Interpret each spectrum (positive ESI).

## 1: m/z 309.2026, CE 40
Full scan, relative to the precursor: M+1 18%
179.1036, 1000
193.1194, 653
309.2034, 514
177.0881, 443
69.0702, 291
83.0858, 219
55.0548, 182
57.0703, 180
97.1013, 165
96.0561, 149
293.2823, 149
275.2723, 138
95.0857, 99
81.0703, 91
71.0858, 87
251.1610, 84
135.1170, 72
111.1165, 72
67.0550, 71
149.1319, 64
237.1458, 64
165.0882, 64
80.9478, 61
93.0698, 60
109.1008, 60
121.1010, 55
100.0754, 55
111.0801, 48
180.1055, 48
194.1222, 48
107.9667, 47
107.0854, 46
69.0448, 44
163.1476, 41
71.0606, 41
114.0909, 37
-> Tentative composition C16H30NaO4+. The call may need more than this one scan. (p = 0.69). Eluted at 439 s.
Peaks: 309.2034 C16H30NaO4+ (precursor); 237.1458 C12H22NaO3+ (C4H8O lost); 193.1194 C10H18NaO2+ (C6H12O2 lost); 179.1036 C9H16NaO2+ (C7H14O2 lost); 177.0881 C9H14NaO2+ (C7H16O2 lost); 165.0882 C8H14NaO2+ (C8H16O2 lost); 163.1476 C12H19+ (C4H11NaO4 lost); 149.1319 C11H17+ (C5H13NaO4 lost); 135.1170 C10H15+ (C6H15NaO4 lost); 121.1010 C9H13+ (C7H17NaO4 lost); 111.1165 C8H15+ (C8H15NaO4 lost); 111.0801 C7H11O+ (C9H19NaO3 lost); 109.1008 C8H13+; 107.0854 C8H11+; 97.1013 C7H13+; 95.0857 C7H11+; 93.0698 C7H9+; 83.0858 C6H11+; 81.0703 C6H9+; 71.0858 C5H11+; 69.0702 C5H9+; 67.0550 C5H7+; 57.0703 C4H9+; 55.0548 C4H7+

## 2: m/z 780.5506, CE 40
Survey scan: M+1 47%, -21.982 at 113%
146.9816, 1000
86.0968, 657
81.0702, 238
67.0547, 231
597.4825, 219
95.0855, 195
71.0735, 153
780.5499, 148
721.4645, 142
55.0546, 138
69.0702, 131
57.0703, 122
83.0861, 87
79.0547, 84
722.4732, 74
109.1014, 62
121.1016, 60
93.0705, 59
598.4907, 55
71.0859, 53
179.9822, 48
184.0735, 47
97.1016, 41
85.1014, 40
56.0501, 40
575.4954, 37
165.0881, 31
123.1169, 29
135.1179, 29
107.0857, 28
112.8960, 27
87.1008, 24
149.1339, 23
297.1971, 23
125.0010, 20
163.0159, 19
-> Likely formula C42H80NO8P ([M+Na]+, ion C42H80NNaO8P+). (p = 0.90). Eluted at 439 s.
Peaks: 780.5499 C42H80NNaO8P+ (precursor); 722.4732 C38H70NNaO8P+ (C4H10 lost); 179.9822 C5H4NNaO3P+; 146.9816 C2H5NaO4P+; 121.1016 C9H13+; 109.1014 C8H13+; 97.1016 C7H13+; 95.0855 C7H11+; 93.0705 C7H9+; 86.0968 C5H12N+; 85.1014 C6H13+; 83.0861 C6H11+; 81.0702 C6H9+; 79.0547 C6H7+; 71.0859 C5H11+; 69.0702 C5H9+; 67.0547 C5H7+; 57.0703 C4H9+; 55.0546 C4H7+

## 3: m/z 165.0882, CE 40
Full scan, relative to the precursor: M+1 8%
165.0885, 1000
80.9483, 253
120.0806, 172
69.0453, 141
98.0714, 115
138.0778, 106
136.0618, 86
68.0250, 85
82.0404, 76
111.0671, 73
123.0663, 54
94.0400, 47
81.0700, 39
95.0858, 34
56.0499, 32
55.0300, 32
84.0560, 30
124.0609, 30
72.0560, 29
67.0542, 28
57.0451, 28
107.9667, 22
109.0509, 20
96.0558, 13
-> Tentative composition C6H9N6+. The call may need more than this one scan. (p = 0.83). Eluted at 438 s.
Peaks: 165.0885 C6H9N6+ (precursor); 138.0778 C5H8N5+ (HCN lost); 136.0618 C5H6N5+ (CH3N lost); 123.0663 C5H7N4+ (CH2N2 lost); 111.0671 C4H7N4+ (C2H2N2 lost); 109.0509 C4H5N4+ (C2H4N2 lost); 98.0714 C4H8N3+ (C2HN3 lost); 96.0558 C4H6N3+ (C2H3N3 lost); 94.0400 C4H4N3+ (C2H5N3 lost); 84.0560 C3H6N3+ (C3H3N3 lost); 82.0404 C3H4N3+ (C3H5N3 lost); 69.0453 C3H5N2+ (C3H4N4 lost); 57.0451 C2H5N2+ (C4H4N4 lost); 56.0499 C3H6N+ (C3H3N5 lost); 55.0300 C2H3N2+ (C4H6N4 lost)

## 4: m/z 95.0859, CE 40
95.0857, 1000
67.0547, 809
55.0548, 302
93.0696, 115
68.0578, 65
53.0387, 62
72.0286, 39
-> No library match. No confident formula. Neutral losses: C2H4 to 67.0547. Low-mass fragments fit 93.0696 C7H9+, 67.0547 C5H7+, 55.0548 C4H7+, 53.0387 C4H5+. Eluted at 439 s.

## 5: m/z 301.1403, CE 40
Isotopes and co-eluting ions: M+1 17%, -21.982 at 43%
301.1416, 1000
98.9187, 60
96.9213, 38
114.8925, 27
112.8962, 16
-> The ion is C16H22NaO4+. Another ion of the same compound would help confirm this. Eluted at 439 s.

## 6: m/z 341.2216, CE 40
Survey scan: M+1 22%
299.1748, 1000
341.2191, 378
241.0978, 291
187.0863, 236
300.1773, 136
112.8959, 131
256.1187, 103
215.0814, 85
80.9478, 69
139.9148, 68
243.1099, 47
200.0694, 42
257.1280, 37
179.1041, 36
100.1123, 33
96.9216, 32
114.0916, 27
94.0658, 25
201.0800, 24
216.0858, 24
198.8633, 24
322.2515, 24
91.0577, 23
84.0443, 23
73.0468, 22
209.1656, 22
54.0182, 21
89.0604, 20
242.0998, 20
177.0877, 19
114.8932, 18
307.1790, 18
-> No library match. Candidate ion formulas, none certain: C21H29N2O2+ (score 0.57, explains 52%). Under C21H29N2O2+: fragments: 299.1748 C18H23N2O2+, 241.0978 C14H13N2O2+, 215.0814 C12H11N2O2+, 187.0863 C11H11N2O+. Neutral losses: C3H6 to 299.1748. Eluted at 439 s.

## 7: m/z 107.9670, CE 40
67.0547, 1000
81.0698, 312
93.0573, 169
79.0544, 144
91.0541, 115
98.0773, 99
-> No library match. No confident formula. Eluted at 439 s.

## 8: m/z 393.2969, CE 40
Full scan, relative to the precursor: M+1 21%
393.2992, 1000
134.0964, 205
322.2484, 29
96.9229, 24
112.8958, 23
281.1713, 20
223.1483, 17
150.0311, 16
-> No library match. Candidate ion formulas, none certain: C19H42ClN4O2+ (score 0.66, explains 47%). If right, neutral C19H41ClN4O2, [M+H]+. Under C19H42ClN4O2+: fragments: 150.0311 C5H9ClNO2+, 134.0964 C9H12N+. Eluted at 438 s.

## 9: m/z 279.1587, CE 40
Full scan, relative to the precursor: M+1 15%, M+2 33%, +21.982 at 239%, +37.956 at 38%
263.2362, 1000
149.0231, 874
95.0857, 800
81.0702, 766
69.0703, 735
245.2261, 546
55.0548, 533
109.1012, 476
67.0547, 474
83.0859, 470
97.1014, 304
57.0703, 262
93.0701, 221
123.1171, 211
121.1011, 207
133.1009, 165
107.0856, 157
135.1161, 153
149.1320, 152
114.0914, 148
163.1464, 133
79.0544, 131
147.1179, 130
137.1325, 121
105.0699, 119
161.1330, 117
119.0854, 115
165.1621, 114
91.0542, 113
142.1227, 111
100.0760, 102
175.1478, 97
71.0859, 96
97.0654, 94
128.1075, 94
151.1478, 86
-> Likely formula C16H22O4 ([M+H]+, ion C16H23O4+). (p = 0.98). Eluted at 438 s.
Peaks: 175.1478 C13H19+ (C3H4O4 lost); 161.1330 C12H17+ (C4H6O4 lost); 151.1478 C11H19+ (C5H4O4 lost); 149.1320 C11H17+ (C5H6O4 lost); 149.0231 C8H5O3+ (C8H18O lost); 147.1179 C11H15+ (C5H8O4 lost); 137.1325 C10H17+ (C6H6O4 lost); 135.1161 C10H15+ (C6H8O4 lost); 133.1009 C10H13+ (C6H10O4 lost); 123.1171 C9H15+ (C7H8O4 lost); 121.1011 C9H13+ (C7H10O4 lost); 119.0854 C9H11+ (C7H12O4 lost); 109.1012 C8H13+ (C8H10O4 lost); 107.0856 C8H11+ (C8H12O4 lost); 105.0699 C8H9+ (C8H14O4 lost); 97.1014 C7H13+ (C9H10O4 lost); 97.0654 C6H9O+ (C10H14O3 lost); 95.0857 C7H11+ (C9H12O4 lost); 93.0701 C7H9+ (C9H14O4 lost); 91.0542 C7H7+ (C9H16O4 lost); 83.0859 C6H11+ (C10H12O4 lost); 81.0702 C6H9+ (C10H14O4 lost); 79.0544 C6H7+; 71.0859 C5H11+; 69.0703 C5H9+; 67.0547 C5H7+; 57.0703 C4H9+; 55.0548 C4H7+
Chance of each structure for C16H22O4 [M+H]+: Dibutyl phthalate, CCCCOC(=O)c1ccccc1C(=O)OCCCC (30%); Diisobutyl phthalate, CC(C)COC(=O)c1ccccc1C(=O)OCC(C)C (11%); something else (59%)

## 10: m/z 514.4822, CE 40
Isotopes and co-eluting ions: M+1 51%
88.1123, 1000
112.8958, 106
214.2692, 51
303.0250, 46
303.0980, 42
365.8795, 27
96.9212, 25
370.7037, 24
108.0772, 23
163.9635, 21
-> Tentative composition C31H64NO4+. This scan alone may not settle the call. (p = 0.80). Eluted at 439 s.

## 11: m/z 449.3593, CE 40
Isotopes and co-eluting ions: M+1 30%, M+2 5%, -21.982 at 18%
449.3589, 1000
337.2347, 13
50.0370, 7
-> Likely formula C26H50O4 ([M+Na]+, ion C26H50NaO4+). (p = 0.78). Eluted at 439 s.
Peaks: 449.3589 C26H50NaO4+ (precursor); 337.2347 C18H34NaO4+ (C8H16 lost)
Chance of each structure for C26H50O4 [M+Na]+: bis (2ethylhexyl) sebacate, CCCCC(CC)COC(=O)CCCCCCCCC(=O)OCC(CC)CCCC (16%); Dioctyl sebacate, CCCCCCCCOC(=O)CCCCCCCCC(=O)OCCCCCCCC (12%); bis(6-methylheptyl) decanedioate, CC(C)CCCCCOC(=O)CCCCCCCCC(=O)OCCCCCC(C)C (7%); something else (65%)

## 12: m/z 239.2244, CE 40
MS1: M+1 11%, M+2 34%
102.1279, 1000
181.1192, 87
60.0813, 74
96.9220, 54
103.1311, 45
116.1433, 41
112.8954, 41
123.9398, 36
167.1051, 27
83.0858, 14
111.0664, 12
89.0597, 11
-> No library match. No confident formula. Low-mass fragments fit 102.1279 C6H16N+, 60.0813 C3H10N+. Eluted at 440 s.

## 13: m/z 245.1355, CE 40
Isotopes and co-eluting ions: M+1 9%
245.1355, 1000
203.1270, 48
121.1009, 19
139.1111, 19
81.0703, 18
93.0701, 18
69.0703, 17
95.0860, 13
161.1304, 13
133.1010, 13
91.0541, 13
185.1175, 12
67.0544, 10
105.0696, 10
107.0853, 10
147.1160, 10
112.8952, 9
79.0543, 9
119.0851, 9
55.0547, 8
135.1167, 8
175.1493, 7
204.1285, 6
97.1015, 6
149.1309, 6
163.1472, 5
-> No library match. No confident formula. Low-mass fragments fit 135.1167 C10H15+, 133.1010 C10H13+, 121.1009 C9H13+, 119.0851 C9H11+, 107.0853 C8H11+, 105.0696 C8H9+, 95.0860 C7H11+, 93.0701 C7H9+, 91.0541 C7H7+, 81.0703 C6H9+, 79.0543 C6H7+, 69.0703 C5H9+, 67.0544 C5H7+, 55.0547 C4H7+. Eluted at 439 s.

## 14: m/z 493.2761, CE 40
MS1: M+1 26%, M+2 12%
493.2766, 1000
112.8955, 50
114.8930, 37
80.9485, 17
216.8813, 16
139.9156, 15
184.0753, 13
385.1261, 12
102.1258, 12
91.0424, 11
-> The ion is C22H46KO9+. Another ion of the same compound would help confirm this. Eluted at 439 s.

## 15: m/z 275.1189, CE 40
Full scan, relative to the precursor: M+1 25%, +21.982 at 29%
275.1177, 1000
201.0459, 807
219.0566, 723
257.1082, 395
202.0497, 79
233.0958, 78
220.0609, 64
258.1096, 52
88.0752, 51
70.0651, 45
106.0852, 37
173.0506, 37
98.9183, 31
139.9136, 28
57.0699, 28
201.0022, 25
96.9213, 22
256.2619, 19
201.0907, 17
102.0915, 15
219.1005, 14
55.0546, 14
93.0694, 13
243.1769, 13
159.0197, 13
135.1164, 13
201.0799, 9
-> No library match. Candidate ion formulas, none certain: C16H20O2P+ (score 0.93, explains 48%). If right, neutral C16H19O2P, [M+H]+. Neutral losses: H2O to 257.1082, C4H8 to 219.0566. Eluted at 439 s.

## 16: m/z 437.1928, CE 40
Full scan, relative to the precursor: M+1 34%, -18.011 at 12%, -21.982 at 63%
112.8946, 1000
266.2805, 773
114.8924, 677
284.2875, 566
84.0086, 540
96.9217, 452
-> The ion is C24H30NaO6+. Another ion of the same compound would help confirm this. Eluted at 438 s.

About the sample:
Organism or sample type: Homo sapiens
Instrument: Thermo Q Exactive HF-X Orbitrap
Method: positive ion mode
Strain: SNU-668 Erastin-resistant
Genotype: non-targeting control shRNA
Material: gastric cancer cells
Sample: chromatography: Reversed phase; ACQUITY UPLC HSS T3 (100 x 2.1 mm, 1.8 µm); treatment: Control
Data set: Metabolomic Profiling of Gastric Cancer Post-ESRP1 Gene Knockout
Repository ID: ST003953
